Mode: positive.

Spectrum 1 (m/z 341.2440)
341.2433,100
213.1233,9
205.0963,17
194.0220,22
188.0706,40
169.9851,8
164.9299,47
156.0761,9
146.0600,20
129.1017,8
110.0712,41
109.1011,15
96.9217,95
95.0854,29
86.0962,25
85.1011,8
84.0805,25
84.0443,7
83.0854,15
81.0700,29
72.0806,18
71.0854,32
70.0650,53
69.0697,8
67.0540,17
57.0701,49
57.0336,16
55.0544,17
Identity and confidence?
Fragments with one fitting formula: 129.1017 C6H13N2O+, 110.0712 C5H8N3+, 109.1011 C8H13+, 95.0854 C7H11+, 86.0962 C5H12N+, 85.1011 C6H13+, 84.0805 C5H10N+, 84.0443 C4H6NO+, 83.0854 C6H11+, 81.0700 C6H9+, 72.0806 C4H10N+, 71.0854 C5H11+, 70.0650 C4H8N+, 69.0697 C5H9+, 67.0540 C5H7+, 57.0701 C4H9+, 57.0336 C3H5O+, 55.0544 C4H7+. Often a marker: 110.0712 (histidine immonium), 86.0962 (leucine or isoleucine immonium), 84.0805 (lysine or pipecolate immonium); isomers are possible. Retention time: 24 s.

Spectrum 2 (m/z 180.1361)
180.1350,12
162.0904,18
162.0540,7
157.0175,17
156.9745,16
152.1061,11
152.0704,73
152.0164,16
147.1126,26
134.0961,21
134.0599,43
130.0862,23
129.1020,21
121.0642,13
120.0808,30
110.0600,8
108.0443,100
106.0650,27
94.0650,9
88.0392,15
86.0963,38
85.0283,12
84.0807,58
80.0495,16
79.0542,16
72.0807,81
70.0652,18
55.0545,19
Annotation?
Mass differences fit C2H4 to 152.1061. Fragments with one fitting formula: 134.0961 C9H12N+, 121.0642 C8H9O+, 120.0808 C8H10N+, 106.0650 C7H8N+, 86.0963 C5H12N+, 84.0807 C5H10N+, 72.0807 C4H10N+, 70.0652 C4H8N+, 55.0545 C4H7+. Often a marker: 120.0808 (phenylalanine immonium), 86.0963 (leucine or isoleucine immonium), 84.0807 (lysine or pipecolate immonium); isomers are possible. Retention time: 32 s.

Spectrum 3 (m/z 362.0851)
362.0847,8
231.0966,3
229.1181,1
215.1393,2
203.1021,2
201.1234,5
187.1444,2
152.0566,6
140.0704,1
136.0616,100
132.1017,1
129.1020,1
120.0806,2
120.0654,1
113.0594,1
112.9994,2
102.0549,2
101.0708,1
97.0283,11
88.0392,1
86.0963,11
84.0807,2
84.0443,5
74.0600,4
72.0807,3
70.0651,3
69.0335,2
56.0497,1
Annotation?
Ion C11H17N5O7P+, likely [M+H]+ of C11H16N5O7P; structure open. Retention time: 44 s.
Chance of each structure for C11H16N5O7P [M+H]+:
  21% COP(=O)(O)OCC1OC(n2cnc3c(N)ncnc32)C(O)C1O
  4% 2'-O-methyladenosine 5'-monophosphate, COC1C(O)C(COP(=O)(O)O)OC1n1cnc2c(N)ncnc21
  75% something else
Annotated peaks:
  74.0600 C3H8NO+
  84.0443 C4H6NO+
  86.0963 C5H12N+
  97.0283 C5H5O2+
  136.0616 C5H6N5+
  152.0566 C5H6N5O+
  201.1234 C9H17N2O3+ (loss of C2N3O4P)
  362.0847 precursor

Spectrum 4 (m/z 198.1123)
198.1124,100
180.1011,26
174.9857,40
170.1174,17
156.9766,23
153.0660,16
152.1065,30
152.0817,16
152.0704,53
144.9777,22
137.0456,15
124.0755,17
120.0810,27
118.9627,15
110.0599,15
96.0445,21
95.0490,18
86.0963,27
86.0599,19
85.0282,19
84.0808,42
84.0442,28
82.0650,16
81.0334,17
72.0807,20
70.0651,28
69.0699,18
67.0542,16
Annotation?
Ion formula probably C10H16NO3+. Retention time: 44 s.
Annotated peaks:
  67.0542 C5H7+ (loss of C5H9NO3)
  69.0699 C5H9+ (loss of C5H7NO3)
  70.0651 C4H8N+ (loss of C6H8O3)
  72.0807 C4H10N+ (loss of C6H6O3)
  81.0334 C5H5O+ (loss of C5H11NO2)
  82.0650 C5H8N+ (loss of C5H8O3)
  84.0442 C4H6NO+ (loss of C6H10O2)
  84.0808 C5H10N+ (loss of C5H6O3)
  85.0282 C4H5O2+ (loss of C6H11NO)
  86.0599 C4H8NO+ (loss of C6H8O2)
  86.0963 C5H12N+ (loss of C5H4O3)
  95.0490 C6H7O+ (loss of C4H9NO2)
  96.0445 C5H6NO+ (loss of C5H10O2)
  110.0599 C6H8NO+ (loss of C4H8O2)
  120.0810 C8H10N+ (loss of C2H6O3)
  124.0755 C7H10NO+ (loss of C3H6O2)
  152.0704 C8H10NO2+ (loss of C2H6O)
  152.1065 C9H14NO+ (loss of CH2O2)
  170.1174 C9H16NO2+ (loss of CO)
  180.1011 C10H14NO2+ (loss of H2O)
  198.1124 precursor

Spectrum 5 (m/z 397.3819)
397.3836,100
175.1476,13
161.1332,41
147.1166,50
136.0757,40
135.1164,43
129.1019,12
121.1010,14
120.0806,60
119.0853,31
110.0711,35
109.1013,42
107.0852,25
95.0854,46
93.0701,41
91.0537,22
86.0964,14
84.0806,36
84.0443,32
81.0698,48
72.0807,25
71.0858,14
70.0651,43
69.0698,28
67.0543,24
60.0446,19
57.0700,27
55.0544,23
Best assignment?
Fragments with one fitting formula: 147.1166 C11H15+, 136.0757 C8H10NO+, 135.1164 C10H15+, 129.1019 C6H13N2O+, 121.1010 C9H13+, 120.0806 C8H10N+, 119.0853 C9H11+, 110.0711 C5H8N3+, 109.1013 C8H13+, 107.0852 C8H11+, 95.0854 C7H11+, 93.0701 C7H9+, 91.0537 C7H7+, 86.0964 C5H12N+, 84.0806 C5H10N+, 84.0443 C4H6NO+, 81.0698 C6H9+, 72.0807 C4H10N+, 71.0858 C5H11+, 70.0651 C4H8N+, 69.0698 C5H9+, 67.0543 C5H7+, 60.0446 C2H6NO+, 57.0700 C4H9+, 55.0544 C4H7+. Often a marker: 136.0757 (tyrosine immonium), 120.0806 (phenylalanine immonium), 110.0711 (histidine immonium); isomers are possible. Retention time: 56 s.

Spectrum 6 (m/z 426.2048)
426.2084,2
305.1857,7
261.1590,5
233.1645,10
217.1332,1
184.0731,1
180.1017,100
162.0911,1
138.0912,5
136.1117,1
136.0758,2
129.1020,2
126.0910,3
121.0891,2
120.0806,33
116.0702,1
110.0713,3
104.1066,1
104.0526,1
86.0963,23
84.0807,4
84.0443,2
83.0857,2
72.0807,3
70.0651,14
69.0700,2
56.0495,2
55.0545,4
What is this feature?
Ranked ion formulas (unconfirmed): C20H32N3O5S+ (97% of fragment height). The first would be C20H31N3O5S as [M+H]+. Assuming C20H32N3O5S+: peaks explained: 305.1857 C17H25N2O3+, 261.1590 C15H21N2O2+, 233.1645 C14H21N2O+, 180.1017 C10H14NO2+, 138.0912 C8H12NO+, 120.0806 C8H10N+, 86.0963 C5H12N+, 84.0807 C5H10N+, 70.0651 C4H8N+. Retention time: 149 s.

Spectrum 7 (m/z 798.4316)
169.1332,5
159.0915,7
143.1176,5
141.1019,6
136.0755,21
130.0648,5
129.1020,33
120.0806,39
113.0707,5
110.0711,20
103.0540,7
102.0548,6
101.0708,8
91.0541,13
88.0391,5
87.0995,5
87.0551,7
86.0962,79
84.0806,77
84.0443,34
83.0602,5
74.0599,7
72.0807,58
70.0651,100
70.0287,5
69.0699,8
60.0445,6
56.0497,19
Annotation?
Fragments with one fitting formula: 159.0915 C10H11N2+, 143.1176 C7H15N2O+, 141.1019 C7H13N2O+, 136.0755 C8H10NO+, 130.0648 C9H8N+, 129.1020 C6H13N2O+, 120.0806 C8H10N+, 110.0711 C5H8N3+, 103.0540 C8H7+, 102.0548 C4H8NO2+, 101.0708 C4H9N2O+, 91.0541 C7H7+, 88.0391 C3H6NO2+, 87.0551 C3H7N2O+, 86.0962 C5H12N+, 84.0806 C5H10N+, 84.0443 C4H6NO+, 83.0602 C4H7N2+, 74.0599 C3H8NO+, 72.0807 C4H10N+, 70.0651 C4H8N+, 70.0287 C3H4NO+, 69.0699 C5H9+, 60.0445 C2H6NO+, 56.0497 C3H6N+. Often a marker: 136.0755 (tyrosine immonium), 120.0806 (phenylalanine immonium), 110.0711 (histidine immonium); isomers are possible. Retention time: 152 s.

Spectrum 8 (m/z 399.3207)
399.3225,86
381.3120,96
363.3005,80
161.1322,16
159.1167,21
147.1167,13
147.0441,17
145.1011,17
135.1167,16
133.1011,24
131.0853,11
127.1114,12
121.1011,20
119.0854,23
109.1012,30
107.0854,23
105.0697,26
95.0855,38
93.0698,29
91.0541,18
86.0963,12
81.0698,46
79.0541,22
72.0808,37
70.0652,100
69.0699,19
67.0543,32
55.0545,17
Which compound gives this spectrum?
Ion C22H43N2O4+, likely [M+H]+ of C22H42N2O4; structure open. Retention time: 160 s.
Annotated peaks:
  55.0545 C4H7+
  67.0543 C5H7+
  69.0699 C5H9+
  70.0652 C4H8N+
  72.0808 C4H10N+
  79.0541 C6H7+
  81.0698 C6H9+
  86.0963 C5H12N+
  91.0541 C7H7+
  93.0698 C7H9+
  95.0855 C7H11+
  105.0697 C8H9+
  107.0854 C8H11+
  109.1012 C8H13+
  119.0854 C9H11+
  121.1011 C9H13+
  127.1114 C8H15O+
  131.0853 C10H11+
  133.1011 C10H13+
  135.1167 C10H15+
  145.1011 C11H13+
  147.0441 C9H7O2+
  147.1167 C11H15+
  159.1167 C12H15+
  161.1322 C12H17+
  363.3005 C22H39N2O2+ (loss of 2 H2O)
  399.3225 precursor

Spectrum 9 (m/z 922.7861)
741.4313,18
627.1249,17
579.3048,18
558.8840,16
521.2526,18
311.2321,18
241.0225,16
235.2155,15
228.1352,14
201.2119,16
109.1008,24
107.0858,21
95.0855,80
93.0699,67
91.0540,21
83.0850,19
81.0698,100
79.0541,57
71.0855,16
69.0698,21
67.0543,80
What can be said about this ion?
Ion formula probably C59H104NO6+. Retention time: 277 s.
Annotated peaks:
  67.0543 C5H7+
  69.0698 C5H9+
  71.0855 C5H11+
  79.0541 C6H7+
  81.0698 C6H9+
  83.0850 C6H11+
  91.0540 C7H7+
  93.0699 C7H9+
  95.0855 C7H11+
  107.0858 C8H11+
  109.1008 C8H13+

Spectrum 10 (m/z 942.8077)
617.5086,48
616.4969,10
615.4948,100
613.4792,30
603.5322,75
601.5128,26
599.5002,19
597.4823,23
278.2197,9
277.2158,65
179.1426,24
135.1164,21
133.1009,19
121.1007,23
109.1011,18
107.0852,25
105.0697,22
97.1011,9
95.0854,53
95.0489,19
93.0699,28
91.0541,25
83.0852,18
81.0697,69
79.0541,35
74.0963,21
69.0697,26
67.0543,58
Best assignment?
Ion formula probably C59H108NO7+. Retention time: 290 s.
Annotated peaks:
  67.0543 C5H7+
  69.0697 C5H9+
  79.0541 C6H7+
  81.0697 C6H9+
  83.0852 C6H11+
  91.0541 C7H7+
  93.0699 C7H9+
  95.0489 C6H7O+
  95.0854 C7H11+
  97.1011 C7H13+
  105.0697 C8H9+
  107.0852 C8H11+
  109.1011 C8H13+
  121.1007 C9H13+
  133.1009 C10H13+
  135.1164 C10H15+
  179.1426 C12H19O+
  277.2158 C18H29O2+
  603.5322 C39H71O4+

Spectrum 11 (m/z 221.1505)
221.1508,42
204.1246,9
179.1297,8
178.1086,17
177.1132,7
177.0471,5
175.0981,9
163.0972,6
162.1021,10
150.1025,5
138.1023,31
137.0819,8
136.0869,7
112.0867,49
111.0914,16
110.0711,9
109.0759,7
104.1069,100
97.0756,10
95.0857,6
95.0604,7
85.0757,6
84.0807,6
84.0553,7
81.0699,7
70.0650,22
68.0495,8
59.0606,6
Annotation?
Ion formula probably C10H17N6+. Retention time: 318 s.
Annotated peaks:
  59.0606 C2H7N2+ (loss of C8H10N4)
  68.0495 C4H6N+ (loss of C6H11N5)
  70.0650 C4H8N+ (loss of C6H9N5)
  81.0699 C6H9+ (loss of C4H8N6)
  84.0553 C3H6N3+ (loss of C7H11N3)
  84.0807 C5H10N+ (loss of C5H7N5)
  85.0757 C4H9N2+ (loss of C6H8N4)
  95.0604 C5H7N2+ (loss of C5H10N4)
  97.0756 C5H9N2+ (loss of C5H8N4)
  109.0759 C6H9N2+ (loss of C4H8N4)
  110.0711 C5H8N3+ (loss of C5H9N3)
  111.0914 C6H11N2+ (loss of C4H6N4)
  112.0867 C5H10N3+ (loss of C5H7N3)
  136.0869 C7H10N3+ (loss of C3H7N3)
  137.0819 C6H9N4+ (loss of C4H8N2)
  138.1023 C7H12N3+ (loss of C3H5N3)
  150.1025 C8H12N3+ (loss of C2H5N3)
  162.1021 C9H12N3+ (loss of CH5N3)
  163.0972 C8H11N4+ (loss of C2H6N2)
  175.0981 C9H11N4+ (loss of CH6N2)
  178.1086 C8H12N5+ (loss of C2H5N)
  179.1297 C9H15N4+ (loss of CH2N2)
  204.1246 C10H14N5+ (loss of NH3)
  221.1508 precursor

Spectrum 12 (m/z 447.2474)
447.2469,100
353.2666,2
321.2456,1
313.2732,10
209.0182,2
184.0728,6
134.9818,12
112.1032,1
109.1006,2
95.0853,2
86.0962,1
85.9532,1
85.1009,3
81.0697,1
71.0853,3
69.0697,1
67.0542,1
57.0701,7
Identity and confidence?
Fragments with one fitting formula: 109.1006 C8H13+, 95.0853 C7H11+, 86.0962 C5H12N+, 85.1009 C6H13+, 81.0697 C6H9+, 71.0853 C5H11+, 69.0697 C5H9+, 67.0542 C5H7+, 57.0701 C4H9+. Retention time: 331 s.

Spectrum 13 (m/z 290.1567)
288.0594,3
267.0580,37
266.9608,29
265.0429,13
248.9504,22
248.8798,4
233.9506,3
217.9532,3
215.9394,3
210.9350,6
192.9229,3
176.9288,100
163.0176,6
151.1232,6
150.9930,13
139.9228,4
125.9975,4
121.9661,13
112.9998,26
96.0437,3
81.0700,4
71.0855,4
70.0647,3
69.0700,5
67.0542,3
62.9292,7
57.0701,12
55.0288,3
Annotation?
Fragments with one fitting formula: 69.0700 C5H9+, 57.0701 C4H9+. Retention time: 344 s.

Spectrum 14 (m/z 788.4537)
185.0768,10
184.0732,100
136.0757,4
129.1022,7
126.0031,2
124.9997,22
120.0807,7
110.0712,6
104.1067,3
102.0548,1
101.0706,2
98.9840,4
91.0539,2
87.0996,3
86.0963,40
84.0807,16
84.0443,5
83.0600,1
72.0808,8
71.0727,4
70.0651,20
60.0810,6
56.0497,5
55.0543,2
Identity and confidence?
Fragments with one fitting formula: 129.1022 C6H13N2O+, 120.0807 C8H10N+, 110.0712 C5H8N3+, 86.0963 C5H12N+, 84.0807 C5H10N+, 84.0443 C4H6NO+, 72.0808 C4H10N+, 70.0651 C4H8N+, 60.0810 C3H10N+. Often a marker: 84.0807 (lysine or pipecolate immonium), 70.0651 (proline immonium); isomers are possible. Retention time: 352 s.

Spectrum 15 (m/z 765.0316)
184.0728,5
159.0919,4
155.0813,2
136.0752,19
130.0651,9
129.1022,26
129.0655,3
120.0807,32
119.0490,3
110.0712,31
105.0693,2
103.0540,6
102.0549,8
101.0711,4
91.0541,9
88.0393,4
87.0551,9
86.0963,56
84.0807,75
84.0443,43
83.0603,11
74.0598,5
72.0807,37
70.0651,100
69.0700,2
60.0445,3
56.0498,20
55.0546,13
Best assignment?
Fragments with one fitting formula: 136.0752 C8H10NO+, 130.0651 C9H8N+, 129.1022 C6H13N2O+, 120.0807 C8H10N+, 110.0712 C5H8N3+, 103.0540 C8H7+, 102.0549 C4H8NO2+, 91.0541 C7H7+, 87.0551 C3H7N2O+, 86.0963 C5H12N+, 84.0807 C5H10N+, 84.0443 C4H6NO+, 83.0603 C4H7N2+, 72.0807 C4H10N+, 70.0651 C4H8N+, 56.0498 C3H6N+, 55.0546 C4H7+. Often a marker: 136.0752 (tyrosine immonium), 120.0807 (phenylalanine immonium), 110.0712 (histidine immonium); isomers are possible. Retention time: 357 s.

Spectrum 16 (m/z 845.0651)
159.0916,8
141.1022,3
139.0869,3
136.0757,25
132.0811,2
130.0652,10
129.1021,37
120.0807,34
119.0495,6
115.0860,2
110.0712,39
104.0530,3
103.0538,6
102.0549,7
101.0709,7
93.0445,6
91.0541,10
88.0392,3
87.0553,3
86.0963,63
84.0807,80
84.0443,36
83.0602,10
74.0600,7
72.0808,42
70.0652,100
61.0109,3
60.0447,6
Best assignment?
Fragments with one fitting formula: 159.0916 C10H11N2+, 136.0757 C8H10NO+, 130.0652 C9H8N+, 129.1021 C6H13N2O+, 120.0807 C8H10N+, 110.0712 C5H8N3+, 103.0538 C8H7+, 102.0549 C4H8NO2+, 101.0709 C4H9N2O+, 93.0445 C5H5N2+, 91.0541 C7H7+, 86.0963 C5H12N+, 84.0807 C5H10N+, 84.0443 C4H6NO+, 83.0602 C4H7N2+, 74.0600 C3H8NO+, 72.0808 C4H10N+, 70.0652 C4H8N+, 60.0447 C2H6NO+. Often a marker: 136.0757 (tyrosine immonium), 120.0807 (phenylalanine immonium), 110.0712 (histidine immonium); isomers are possible. Retention time: 361 s.

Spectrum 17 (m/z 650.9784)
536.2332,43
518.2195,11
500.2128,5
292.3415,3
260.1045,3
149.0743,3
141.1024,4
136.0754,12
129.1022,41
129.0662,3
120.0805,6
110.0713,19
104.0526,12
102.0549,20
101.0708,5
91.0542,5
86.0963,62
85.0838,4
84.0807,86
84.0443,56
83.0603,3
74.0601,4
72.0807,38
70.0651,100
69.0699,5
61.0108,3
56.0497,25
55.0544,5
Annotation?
Fragments with one fitting formula: 136.0754 C8H10NO+, 129.1022 C6H13N2O+, 120.0805 C8H10N+, 110.0713 C5H8N3+, 102.0549 C4H8NO2+, 101.0708 C4H9N2O+, 91.0542 C7H7+, 86.0963 C5H12N+, 84.0807 C5H10N+, 84.0443 C4H6NO+, 72.0807 C4H10N+, 70.0651 C4H8N+, 56.0497 C3H6N+, 55.0544 C4H7+. Often a marker: 110.0713 (histidine immonium), 86.0963 (leucine or isoleucine immonium), 84.0807 (lysine or pipecolate immonium); isomers are possible. Retention time: 367 s.

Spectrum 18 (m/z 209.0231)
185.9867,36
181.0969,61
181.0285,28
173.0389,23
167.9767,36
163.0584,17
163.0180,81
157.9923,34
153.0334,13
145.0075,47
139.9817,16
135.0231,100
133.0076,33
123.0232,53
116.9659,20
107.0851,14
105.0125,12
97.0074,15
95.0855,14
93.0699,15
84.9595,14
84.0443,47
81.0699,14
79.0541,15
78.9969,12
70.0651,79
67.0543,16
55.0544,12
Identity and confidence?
Mass differences fit CH2O2 to 163.0180, CH2O2 + H2O to 145.0075, C2H2O3 to 135.0231, C3H2O3 to 123.0232. Fragments with one fitting formula: 84.0443 C4H6NO+, 70.0651 C4H8N+, 67.0543 C5H7+, 55.0544 C4H7+. Often a marker: 84.0443 (glutamate or glutamine fragment), 70.0651 (proline immonium); isomers are possible. Retention time: 404 s.

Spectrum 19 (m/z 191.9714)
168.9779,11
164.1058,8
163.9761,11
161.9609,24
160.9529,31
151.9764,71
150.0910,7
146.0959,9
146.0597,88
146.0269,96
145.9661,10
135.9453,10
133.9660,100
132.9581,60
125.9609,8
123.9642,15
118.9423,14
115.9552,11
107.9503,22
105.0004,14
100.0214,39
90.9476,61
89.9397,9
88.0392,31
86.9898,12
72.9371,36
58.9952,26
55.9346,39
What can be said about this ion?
Reads as inorganic or metal-containing ion. Retention time: 450 s.

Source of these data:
Organism or sample type: Mus musculus
Mass spectrometer: Q Exactive
Run details: material: stomach tissue; method: C8 reverse phase, positive ESI, Q Exactive Plus, ddMS2; health: Chagas disease (infected); time: 89 days; stomach position: middle
Data set: Mice GIMap Stomach Positive
